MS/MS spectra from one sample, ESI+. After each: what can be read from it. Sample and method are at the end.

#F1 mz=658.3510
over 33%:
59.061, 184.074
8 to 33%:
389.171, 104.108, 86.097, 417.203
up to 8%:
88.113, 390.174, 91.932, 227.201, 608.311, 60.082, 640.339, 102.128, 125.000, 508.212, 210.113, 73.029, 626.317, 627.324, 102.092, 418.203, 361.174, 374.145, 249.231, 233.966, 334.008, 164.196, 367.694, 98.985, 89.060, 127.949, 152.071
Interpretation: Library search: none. Formula: undetermined. Low-mass fragments fit 104.108 C5H14NO+, 88.113 C5H14N+, 86.097 C5H12N+, 59.061 C2H7N2+. Often a marker: 104.108 (choline); isomers are possible. Retention 1.9 min.

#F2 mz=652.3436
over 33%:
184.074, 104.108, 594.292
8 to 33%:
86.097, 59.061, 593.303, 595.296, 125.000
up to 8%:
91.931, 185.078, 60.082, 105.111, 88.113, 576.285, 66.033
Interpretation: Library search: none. Formula: undetermined. Low-mass fragments fit 104.108 C5H14NO+, 86.097 C5H12N+, 60.082 C3H10N+, 59.061 C2H7N2+. Often a marker: 104.108 (choline); isomers are possible. Retention 3.7 min.

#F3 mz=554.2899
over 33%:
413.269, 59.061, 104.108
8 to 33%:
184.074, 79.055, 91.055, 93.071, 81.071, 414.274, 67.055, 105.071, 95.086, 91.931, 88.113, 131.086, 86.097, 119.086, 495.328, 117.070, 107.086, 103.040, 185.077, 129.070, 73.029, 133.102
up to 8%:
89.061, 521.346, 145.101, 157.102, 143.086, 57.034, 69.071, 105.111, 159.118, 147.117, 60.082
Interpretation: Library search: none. Formula: undetermined. Low-mass fragments fit 133.102 C10H13+, 131.086 C10H11+, 129.070 C10H9+, 119.086 C9H11+, 117.070 C9H9+, 107.086 C8H11+, 105.071 C8H9+, 104.108 C5H14NO+, 103.040 C4H7O3+, 95.086 C7H11+, 93.071 C7H9+, 91.055 C7H7+, 89.061 C4H9O2+, 88.113 C5H14N+, 86.097 C5H12N+, 81.071 C6H9+, 79.055 C6H7+, 73.029 C3H5O2+, 67.055 C5H7+, 59.061 C2H7N2+. Often a marker: 104.108 (choline), 91.055 (benzyl or tropylium); isomers are possible. Retention 3.1 min.

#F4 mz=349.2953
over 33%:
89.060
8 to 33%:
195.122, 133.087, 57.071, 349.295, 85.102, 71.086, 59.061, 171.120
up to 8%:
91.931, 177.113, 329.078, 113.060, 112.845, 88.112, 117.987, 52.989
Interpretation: Likely 2-[2-[2-(2-undecoxyethoxy)ethoxy]ethoxy]ethanol, CCCCCCCCCCCOCCOCCOCCOCCO or a close isomer (C19H40O5, [M+H]+). Likely class: Organooxygen compounds. Retention 3.7 min.
Structure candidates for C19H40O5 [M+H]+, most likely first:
  2-[2-[2-(2-undecoxyethoxy)ethoxy]ethoxy]ethanol, CCCCCCCCCCCOCCOCCOCCOCCO, p=0.70
  something else, p=0.30
Peaks:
  57.071 = C4H9+
  71.086 = C5H11+
  85.102 = C6H13+
  113.060 = C6H9O2+
  195.122 = C8H19O5+
  349.295 = C19H41O5+ precursor

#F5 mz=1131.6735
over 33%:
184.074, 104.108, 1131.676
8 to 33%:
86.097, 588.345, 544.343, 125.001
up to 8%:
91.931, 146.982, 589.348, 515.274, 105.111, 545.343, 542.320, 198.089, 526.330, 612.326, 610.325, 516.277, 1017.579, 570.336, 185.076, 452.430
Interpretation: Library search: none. Formula: undetermined. Low-mass fragments fit 104.108 C5H14NO+, 86.097 C5H12N+. Often a marker: 104.108 (choline); isomers are possible. Retention 3.2 min.

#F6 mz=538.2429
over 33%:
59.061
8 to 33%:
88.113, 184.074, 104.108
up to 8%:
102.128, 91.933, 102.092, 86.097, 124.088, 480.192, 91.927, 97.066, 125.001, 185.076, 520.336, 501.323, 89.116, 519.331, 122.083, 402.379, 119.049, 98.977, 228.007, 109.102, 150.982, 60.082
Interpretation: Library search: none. Formula: undetermined. Low-mass fragments fit 104.108 C5H14NO+, 102.128 C6H16N+, 88.113 C5H14N+, 59.061 C2H7N2+. Retention 2.0 min.

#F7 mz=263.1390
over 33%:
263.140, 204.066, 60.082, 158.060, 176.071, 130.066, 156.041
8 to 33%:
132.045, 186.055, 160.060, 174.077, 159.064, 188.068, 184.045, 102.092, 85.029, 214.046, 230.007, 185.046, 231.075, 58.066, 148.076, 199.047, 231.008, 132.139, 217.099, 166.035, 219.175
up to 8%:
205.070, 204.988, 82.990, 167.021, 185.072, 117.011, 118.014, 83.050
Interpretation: Ion C14H19N2O3+, likely [M+H]+ of C14H18N2O3; structure open. Retention 1.7 min.
Peaks:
  58.066 = C3H8N+
  60.082 = C3H10N+
  83.050 = C5H7O+
  85.029 = C4H5O2+
  102.092 = C5H12NO+
  130.066 = C9H8N+
  132.045 = C8H6NO+
  148.076 = C9H10NO+
  158.060 = C10H8NO+
  176.071 = C10H10NO2+ (C4H9NO lost)
  185.072 = C11H9N2O+ (C3H10O2 lost)
  186.055 = C11H8NO2+ (C3H11NO lost)
  204.066 = C11H10NO3+ (C3H9N lost)
  217.099 = C12H13N2O2+ (C2H6O lost)
  263.140 = C14H19N2O3+ precursor

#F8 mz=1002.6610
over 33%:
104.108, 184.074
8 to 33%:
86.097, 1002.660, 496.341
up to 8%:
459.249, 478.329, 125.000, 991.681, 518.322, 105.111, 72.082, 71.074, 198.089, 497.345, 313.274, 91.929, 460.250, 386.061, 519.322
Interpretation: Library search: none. Formula: undetermined. Low-mass fragments fit 104.108 C5H14NO+, 86.097 C5H12N+. Often a marker: 104.108 (choline); isomers are possible. Retention 3.9 min.

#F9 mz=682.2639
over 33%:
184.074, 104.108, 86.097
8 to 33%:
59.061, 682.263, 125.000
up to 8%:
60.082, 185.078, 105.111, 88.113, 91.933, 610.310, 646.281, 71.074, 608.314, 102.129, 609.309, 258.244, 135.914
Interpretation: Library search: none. Formula: undetermined. Low-mass fragments fit 104.108 C5H14NO+, 86.097 C5H12N+, 60.082 C3H10N+, 59.061 C2H7N2+. Often a marker: 104.108 (choline); isomers are possible. Retention 2.6 min.

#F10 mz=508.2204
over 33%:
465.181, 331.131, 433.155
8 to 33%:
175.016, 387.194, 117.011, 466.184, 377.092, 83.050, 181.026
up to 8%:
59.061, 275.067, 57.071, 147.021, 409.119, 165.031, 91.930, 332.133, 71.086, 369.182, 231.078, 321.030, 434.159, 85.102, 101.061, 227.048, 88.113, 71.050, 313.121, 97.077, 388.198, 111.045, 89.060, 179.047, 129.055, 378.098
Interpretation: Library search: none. Formula: undetermined. Low-mass fragments fit 59.061 C2H7N2+, 57.071 C4H9+. Retention 2.2 min.

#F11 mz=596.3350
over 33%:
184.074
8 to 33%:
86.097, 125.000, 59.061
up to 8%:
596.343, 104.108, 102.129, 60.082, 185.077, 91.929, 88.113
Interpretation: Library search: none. Formula: undetermined. Low-mass fragments fit 104.108 C5H14NO+, 86.097 C5H12N+, 59.061 C2H7N2+. Retention 3.0 min.

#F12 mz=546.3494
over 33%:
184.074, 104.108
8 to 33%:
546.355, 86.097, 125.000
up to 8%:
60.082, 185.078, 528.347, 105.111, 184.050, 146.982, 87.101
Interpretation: Tentative composition C26H52NNaO7P+. What was isolated is the M+2 isotope of that ion. Retention 3.9 min.

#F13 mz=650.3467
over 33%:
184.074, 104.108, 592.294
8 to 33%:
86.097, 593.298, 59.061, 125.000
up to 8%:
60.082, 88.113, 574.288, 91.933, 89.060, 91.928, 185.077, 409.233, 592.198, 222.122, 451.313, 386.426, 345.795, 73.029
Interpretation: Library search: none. Formula: undetermined. Low-mass fragments fit 104.108 C5H14NO+, 86.097 C5H12N+, 60.082 C3H10N+, 59.061 C2H7N2+. Often a marker: 104.108 (choline); isomers are possible. Retention 3.7 min.

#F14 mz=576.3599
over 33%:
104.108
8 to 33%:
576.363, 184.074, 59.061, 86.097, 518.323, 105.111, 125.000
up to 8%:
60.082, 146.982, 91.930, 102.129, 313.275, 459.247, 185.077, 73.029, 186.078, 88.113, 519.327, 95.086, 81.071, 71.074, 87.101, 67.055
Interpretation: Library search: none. Formula: undetermined. Low-mass fragments fit 104.108 C5H14NO+, 102.129 C6H16N+, 86.097 C5H12N+, 60.082 C3H10N+, 59.061 C2H7N2+. Often a marker: 104.108 (choline); isomers are possible. Retention 3.7 min.

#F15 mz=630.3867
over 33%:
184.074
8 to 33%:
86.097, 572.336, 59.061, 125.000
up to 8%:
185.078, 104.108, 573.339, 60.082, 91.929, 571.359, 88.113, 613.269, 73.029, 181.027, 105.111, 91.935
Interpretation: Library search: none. Formula: undetermined. Low-mass fragments fit 104.108 C5H14NO+, 86.097 C5H12N+, 59.061 C2H7N2+. Retention 3.2 min.

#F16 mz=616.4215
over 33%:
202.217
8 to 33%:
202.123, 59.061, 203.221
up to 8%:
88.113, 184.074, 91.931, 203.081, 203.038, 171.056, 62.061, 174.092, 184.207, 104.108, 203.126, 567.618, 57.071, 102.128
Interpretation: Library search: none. Formula: undetermined. Low-mass fragments fit 88.113 C5H14N+, 59.061 C2H7N2+. Retention 2.1 min.

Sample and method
Species: Homo sapiens
Instrument: Q-Exactive
Preparation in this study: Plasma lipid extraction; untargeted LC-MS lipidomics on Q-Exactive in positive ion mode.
Clinical group: normal control
Method: positive mode LC-MS, Q-Exactive
Material: plasma
Title: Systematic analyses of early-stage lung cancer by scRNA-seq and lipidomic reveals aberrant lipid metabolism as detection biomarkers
